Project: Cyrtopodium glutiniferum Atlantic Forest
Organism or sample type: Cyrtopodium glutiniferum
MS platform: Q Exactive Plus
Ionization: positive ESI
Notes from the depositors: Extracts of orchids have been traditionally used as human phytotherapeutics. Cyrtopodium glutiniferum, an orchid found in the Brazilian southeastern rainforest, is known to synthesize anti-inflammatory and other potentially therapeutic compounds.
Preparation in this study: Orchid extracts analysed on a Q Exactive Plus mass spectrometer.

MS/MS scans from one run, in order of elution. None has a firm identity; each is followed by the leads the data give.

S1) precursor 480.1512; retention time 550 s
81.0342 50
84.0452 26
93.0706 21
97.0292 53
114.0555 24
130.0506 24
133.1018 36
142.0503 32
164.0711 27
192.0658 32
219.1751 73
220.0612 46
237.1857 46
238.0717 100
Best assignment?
Ion formula C22H26NO11+; adduct and structure open. A better scan would help confirm this.
Peak formulas, by exact mass: 81.0342 C5H5O+; 84.0452 C4H6NO+; 93.0706 C7H9+; 97.0292 C5H5O2+; 114.0555 C5H8NO2+; 130.0506 C5H8NO3+; 133.1018 C10H13+; 142.0503 C6H8NO3+; 164.0711 C9H10NO2+; 192.0658 C10H10NO3+; 220.0612 C11H10NO4+; 238.0717 C11H12NO5+

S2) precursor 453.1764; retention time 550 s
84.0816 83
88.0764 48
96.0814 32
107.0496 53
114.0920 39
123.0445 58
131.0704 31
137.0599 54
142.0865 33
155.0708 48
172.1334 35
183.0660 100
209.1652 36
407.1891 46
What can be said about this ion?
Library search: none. Formula: undetermined. Fragments with one fitting formula: 155.0708 C8H11O3+, 123.0445 C7H7O2+, 114.0920 C6H12NO+, 107.0496 C7H7O+, 96.0814 C6H10N+, 88.0764 C4H10NO+, 84.0816 C5H10N+.

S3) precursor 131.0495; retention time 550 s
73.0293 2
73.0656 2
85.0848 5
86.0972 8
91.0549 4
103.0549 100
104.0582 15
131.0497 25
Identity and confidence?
Ion formula C9H7O+; adduct and structure open. A better scan would help confirm this.
Peak formulas, by exact mass: 103.0549 C8H7+ (loss of CO); 131.0497 C9H7O+ precursor

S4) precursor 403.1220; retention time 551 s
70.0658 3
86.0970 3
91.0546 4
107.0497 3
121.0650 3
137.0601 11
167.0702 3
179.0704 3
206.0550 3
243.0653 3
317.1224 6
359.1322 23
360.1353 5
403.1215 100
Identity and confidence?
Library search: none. Formula: undetermined. Mass differences fit CO2 to 359.1322, C3H2O3 to 317.1224. Fragments with one fitting formula: 121.0650 C8H9O+, 107.0497 C7H7O+, 91.0546 C7H7+, 86.0970 C5H12N+, 70.0658 C4H8N+.

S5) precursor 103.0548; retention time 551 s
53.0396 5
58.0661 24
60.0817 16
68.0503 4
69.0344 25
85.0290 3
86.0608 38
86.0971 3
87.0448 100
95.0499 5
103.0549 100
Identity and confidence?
Ion formula C8H7+; adduct and structure open. May be an in-source fragment. Some main peaks are unassigned, so the spectrum may be mixed.

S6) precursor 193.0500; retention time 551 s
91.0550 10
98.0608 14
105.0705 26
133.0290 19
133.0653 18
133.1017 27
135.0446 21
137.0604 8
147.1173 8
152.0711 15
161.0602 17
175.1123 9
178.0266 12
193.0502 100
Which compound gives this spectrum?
Likely formula C10H8O4 ([M+H]+, ion C10H9O4+).

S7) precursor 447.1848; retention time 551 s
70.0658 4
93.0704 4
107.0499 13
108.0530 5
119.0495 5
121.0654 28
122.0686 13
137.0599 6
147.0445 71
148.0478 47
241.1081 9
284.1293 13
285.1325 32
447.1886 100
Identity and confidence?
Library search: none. Formula: undetermined. Mass differences fit C6H10O5 to 285.1325. Fragments with one fitting formula: 121.0654 C8H9O+, 119.0495 C8H7O+, 107.0499 C7H7O+, 93.0704 C7H9+, 70.0658 C4H8N+.

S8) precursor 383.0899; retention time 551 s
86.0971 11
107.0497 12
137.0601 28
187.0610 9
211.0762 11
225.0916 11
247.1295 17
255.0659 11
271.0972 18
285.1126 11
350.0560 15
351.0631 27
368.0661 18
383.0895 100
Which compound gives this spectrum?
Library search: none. Formula: undetermined. Mass differences fit H3PO4 to 285.1126. Fragments with one fitting formula: 107.0497 C7H7O+, 86.0971 C5H12N+.

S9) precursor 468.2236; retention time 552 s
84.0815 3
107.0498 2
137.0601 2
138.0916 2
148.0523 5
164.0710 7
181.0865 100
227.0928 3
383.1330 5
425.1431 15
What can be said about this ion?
Ion formula probably C23H34NO9+.
Peak formulas, by exact mass: 164.0710 C9H10NO2+; 181.0865 C10H13O3+

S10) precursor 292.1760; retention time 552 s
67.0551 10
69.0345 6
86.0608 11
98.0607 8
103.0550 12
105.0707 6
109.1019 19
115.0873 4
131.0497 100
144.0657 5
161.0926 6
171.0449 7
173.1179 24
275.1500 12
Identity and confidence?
Ion formula probably C13H26NO6+.
Peak formulas, by exact mass: 67.0551 C5H7+; 69.0345 C4H5O+; 103.0550 C8H7+ (loss of C5H19NO6); 105.0707 C8H9+ (loss of C5H17NO6); 109.1019 C8H13+ (loss of C5H13NO6); 131.0497 C9H7O+ (loss of C4H19NO5); 173.1179 C9H17O3+ (loss of C4H9NO3); 275.1500 C13H23O6+ (loss of NH3)

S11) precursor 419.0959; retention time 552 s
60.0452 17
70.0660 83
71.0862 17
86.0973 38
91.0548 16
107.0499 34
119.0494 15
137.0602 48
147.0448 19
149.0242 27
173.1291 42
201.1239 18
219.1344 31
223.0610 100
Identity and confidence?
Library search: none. Formula: undetermined. Fragments with one fitting formula: 173.1291 C8H17N2O2+, 119.0494 C8H7O+, 107.0499 C7H7O+, 91.0548 C7H7+, 86.0973 C5H12N+, 71.0862 C5H11+.

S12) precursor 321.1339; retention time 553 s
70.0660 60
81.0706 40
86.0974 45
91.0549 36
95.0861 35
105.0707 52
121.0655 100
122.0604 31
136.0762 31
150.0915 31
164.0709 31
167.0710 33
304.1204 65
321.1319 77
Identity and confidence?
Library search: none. Formula: undetermined. Fragments with one fitting formula: 136.0762 C8H10NO+, 122.0604 C7H8NO+, 121.0655 C8H9O+, 105.0707 C8H9+, 95.0861 C7H11+, 91.0549 C7H7+, 86.0974 C5H12N+, 81.0706 C6H9+.

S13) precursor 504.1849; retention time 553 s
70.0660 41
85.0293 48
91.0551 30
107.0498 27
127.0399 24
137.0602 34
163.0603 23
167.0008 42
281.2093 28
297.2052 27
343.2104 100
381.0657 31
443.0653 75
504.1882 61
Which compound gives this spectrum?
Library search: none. Formula: undetermined. Fragments with one fitting formula: 127.0399 C6H7O3+, 107.0498 C7H7O+, 91.0551 C7H7+, 85.0293 C4H5O2+.

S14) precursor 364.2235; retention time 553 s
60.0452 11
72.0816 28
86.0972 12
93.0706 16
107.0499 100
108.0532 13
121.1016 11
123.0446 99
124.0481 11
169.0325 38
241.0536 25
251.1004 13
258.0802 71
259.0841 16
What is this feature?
Tentatively Val-Val-Phe, CC(C)C(N)C(=O)NC(C(=O)NC(Cc1ccccc1)C(=O)O)C(C)C or a related isomer (C19H29N3O4, [M+H]+). A better scan would help confirm this.
Structure candidates for C19H29N3O4 [M+H]+, most likely first: 0.60 Val-Val-Phe, CC(C)C(N)C(=O)NC(C(=O)NC(Cc1ccccc1)C(=O)O)C(C)C; 0.40 none of these
Peak formulas, by exact mass: 60.0452 C2H6NO+; 72.0816 C4H10N+; 86.0972 C5H12N+; 93.0706 C7H9+; 107.0499 C7H7O+; 121.1016 C9H13+; 123.0446 C7H7O2+

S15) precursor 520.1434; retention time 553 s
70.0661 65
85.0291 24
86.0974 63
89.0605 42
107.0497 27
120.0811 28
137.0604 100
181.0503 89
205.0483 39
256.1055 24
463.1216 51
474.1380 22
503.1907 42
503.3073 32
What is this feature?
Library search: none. Formula: undetermined. Fragments with one fitting formula: 137.0604 C8H9O2+, 120.0811 C8H10N+, 107.0497 C7H7O+, 89.0605 C4H9O2+, 86.0974 C5H12N+, 85.0291 C4H5O2+.

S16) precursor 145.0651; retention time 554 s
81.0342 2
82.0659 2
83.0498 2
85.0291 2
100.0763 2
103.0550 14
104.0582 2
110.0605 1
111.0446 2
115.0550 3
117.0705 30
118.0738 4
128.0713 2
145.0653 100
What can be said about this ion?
Likely formula C10H8O ([M+H]+, ion C10H9O+).
Structure candidates for C10H8O [M+H]+, most likely first: 0.08 O=C1CC2c3ccccc3C12 (in silico); 0.05 tricyclo[5.2.1.02,6]deca-1,6,8-trien-3-one, O=C1CCC2=C3C=CC(=C12)C3; 0.05 Naphthalene 1,2-oxide, C1=CC2OC2c2ccccc21; 0.82 none of these
Peak formulas, by exact mass: 81.0342 C5H5O+ (loss of C5H4); 103.0550 C8H7+ (loss of C2H2O); 115.0550 C9H7+ (loss of CH2O); 117.0705 C9H9+ (loss of CO); 145.0653 C10H9O+ precursor

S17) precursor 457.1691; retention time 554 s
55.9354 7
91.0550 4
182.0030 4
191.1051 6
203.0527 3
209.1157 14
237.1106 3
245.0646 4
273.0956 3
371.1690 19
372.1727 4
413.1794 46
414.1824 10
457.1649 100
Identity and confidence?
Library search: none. Formula: undetermined. Mass differences fit CO2 to 413.1794, C3H2O3 to 371.1690. Fragments with one fitting formula: 91.0550 C7H7+.

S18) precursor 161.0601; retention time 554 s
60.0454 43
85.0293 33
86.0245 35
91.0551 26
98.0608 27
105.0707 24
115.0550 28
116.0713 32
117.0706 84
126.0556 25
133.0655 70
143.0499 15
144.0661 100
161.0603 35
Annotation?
Likely formula C10H8O2 ([M+H]+, ion C10H9O2+).

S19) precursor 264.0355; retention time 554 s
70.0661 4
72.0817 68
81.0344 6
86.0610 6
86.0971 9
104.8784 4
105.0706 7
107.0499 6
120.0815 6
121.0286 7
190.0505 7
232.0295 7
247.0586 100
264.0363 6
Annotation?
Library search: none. Formula: undetermined.

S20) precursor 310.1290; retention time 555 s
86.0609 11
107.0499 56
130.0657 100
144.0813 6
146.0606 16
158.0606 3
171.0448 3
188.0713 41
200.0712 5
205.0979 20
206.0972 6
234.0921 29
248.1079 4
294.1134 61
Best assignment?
Likely formula C15H19NO6 ([M+H]+, ion C15H20NO6+).
Peak formulas, by exact mass: 86.0609 C4H8NO+; 107.0499 C7H7O+; 130.0657 C9H8N+ (loss of C6H12O6); 144.0813 C10H10N+ (loss of C5H10O6); 146.0606 C9H8NO+ (loss of C6H12O5); 188.0713 C11H10NO2+ (loss of C4H10O4); 200.0712 C12H10NO2+ (loss of C3H10O4)

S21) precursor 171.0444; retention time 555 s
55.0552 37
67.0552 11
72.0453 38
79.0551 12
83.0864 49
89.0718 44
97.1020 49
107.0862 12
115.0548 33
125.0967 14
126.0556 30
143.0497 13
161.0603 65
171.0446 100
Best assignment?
Ion formula C11H7O2+; adduct and structure open. Another ion of the same compound would help confirm this. Some main peaks are unassigned, so the spectrum may be mixed.

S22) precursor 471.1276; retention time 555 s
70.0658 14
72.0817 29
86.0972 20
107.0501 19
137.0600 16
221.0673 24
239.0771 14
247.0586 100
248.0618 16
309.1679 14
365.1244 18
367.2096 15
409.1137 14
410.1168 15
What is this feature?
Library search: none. Formula: undetermined. Fragments with one fitting formula: 107.0501 C7H7O+, 86.0972 C5H12N+, 70.0658 C4H8N+.

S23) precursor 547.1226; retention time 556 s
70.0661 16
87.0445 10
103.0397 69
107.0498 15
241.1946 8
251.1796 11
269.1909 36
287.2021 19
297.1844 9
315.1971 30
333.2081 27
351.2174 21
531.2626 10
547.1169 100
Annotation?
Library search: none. Formula: undetermined. Fragments with one fitting formula: 107.0498 C7H7O+, 103.0397 C4H7O3+, 87.0445 C4H7O2+.

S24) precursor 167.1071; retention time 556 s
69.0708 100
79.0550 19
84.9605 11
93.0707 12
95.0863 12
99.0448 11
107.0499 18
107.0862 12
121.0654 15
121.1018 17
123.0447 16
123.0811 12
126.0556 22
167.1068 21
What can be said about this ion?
Likely formula C10H14O2 ([M+H]+, ion C10H15O2+).
Peak formulas, by exact mass: 69.0708 C5H9+ (loss of C5H6O2); 79.0550 C6H7+ (loss of C4H8O2); 93.0707 C7H9+ (loss of C3H6O2); 95.0863 C7H11+ (loss of C3H4O2); 99.0448 C5H7O2+ (loss of C5H8); 107.0499 C7H7O+ (loss of C3H8O); 107.0862 C8H11+ (loss of C2H4O2); 121.0654 C8H9O+ (loss of C2H6O); 121.1018 C9H13+ (loss of CH2O2); 123.0447 C7H7O2+ (loss of C3H8); 123.0811 C8H11O+ (loss of C2H4O); 167.1068 C10H15O2+ precursor

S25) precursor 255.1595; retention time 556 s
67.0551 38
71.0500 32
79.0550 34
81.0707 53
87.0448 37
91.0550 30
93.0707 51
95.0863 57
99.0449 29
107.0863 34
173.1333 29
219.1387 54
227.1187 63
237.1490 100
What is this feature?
Likely formula C14H22O4 ([M+H]+, ion C14H23O4+).
Peak formulas, by exact mass: 67.0551 C5H7+ (loss of C9H16O4); 71.0500 C4H7O+ (loss of C10H16O3); 79.0550 C6H7+ (loss of C8H16O4); 81.0707 C6H9+ (loss of C8H14O4); 87.0448 C4H7O2+ (loss of C10H16O2); 91.0550 C7H7+ (loss of C7H16O4); 93.0707 C7H9+ (loss of C7H14O4); 95.0863 C7H11+ (loss of C7H12O4); 99.0449 C5H7O2+ (loss of C9H16O2); 107.0863 C8H11+ (loss of C6H12O4); 173.1333 C13H17+ (loss of CH6O4); 219.1387 C14H19O2+ (loss of 2 H2O); 237.1490 C14H21O3+ (loss of H2O)

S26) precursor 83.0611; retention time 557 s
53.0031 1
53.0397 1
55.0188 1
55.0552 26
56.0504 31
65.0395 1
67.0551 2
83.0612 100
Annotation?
Ion formula probably C4H7N2+.
Structure candidates for C4H6N2 [M+H]+, most likely first: 0.09 Fomepizole, Cc1cn[nH]c1; 0.07 4-methylimidazole, Cc1cnc[nH]1; 0.05 1-Methylimidazole, Cn1ccnc1; 0.04 2-Methylimidazole, Cc1ncc[nH]1; 0.75 none of these
Peak formulas, by exact mass: 56.0504 C3H6N+ (loss of HCN); 83.0612 C4H7N2+ precursor

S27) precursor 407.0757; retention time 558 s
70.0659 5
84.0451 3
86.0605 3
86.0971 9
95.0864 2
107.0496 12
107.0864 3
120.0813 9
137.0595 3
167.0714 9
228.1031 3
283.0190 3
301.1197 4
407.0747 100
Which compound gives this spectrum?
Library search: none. Formula: undetermined. Fragments with one fitting formula: 167.0714 C9H11O3+, 120.0813 C8H10N+, 107.0864 C8H11+, 107.0496 C7H7O+, 95.0864 C7H11+, 86.0971 C5H12N+, 86.0605 C4H8NO+, 84.0451 C4H6NO+, 70.0659 C4H8N+.

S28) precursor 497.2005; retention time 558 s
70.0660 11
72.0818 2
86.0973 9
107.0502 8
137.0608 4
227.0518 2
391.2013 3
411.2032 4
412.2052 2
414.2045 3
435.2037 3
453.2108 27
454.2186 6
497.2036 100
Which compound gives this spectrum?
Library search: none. Formula: undetermined. Fragments with one fitting formula: 137.0608 C8H9O2+, 107.0502 C7H7O+, 86.0973 C5H12N+, 70.0660 C4H8N+.

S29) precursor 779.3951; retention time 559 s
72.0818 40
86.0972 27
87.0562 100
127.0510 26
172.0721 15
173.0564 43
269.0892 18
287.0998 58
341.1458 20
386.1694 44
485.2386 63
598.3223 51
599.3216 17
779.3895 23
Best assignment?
Likely formula C35H54N8O12 ([M+H]+, ion C35H55N8O12+).
Peak formulas, by exact mass: 72.0818 C4H10N+; 86.0972 C5H12N+; 87.0562 C3H7N2O+; 127.0510 C5H7N2O2+; 172.0721 C6H10N3O3+; 173.0564 C6H9N2O4+; 269.0892 C10H13N4O5+; 341.1458 C13H25O10+; 386.1694 C15H24N5O7+; 485.2386 C20H33N6O8+; 598.3223 C26H44N7O9+ (loss of C9H11NO3); 779.3895 C35H55N8O12+ precursor
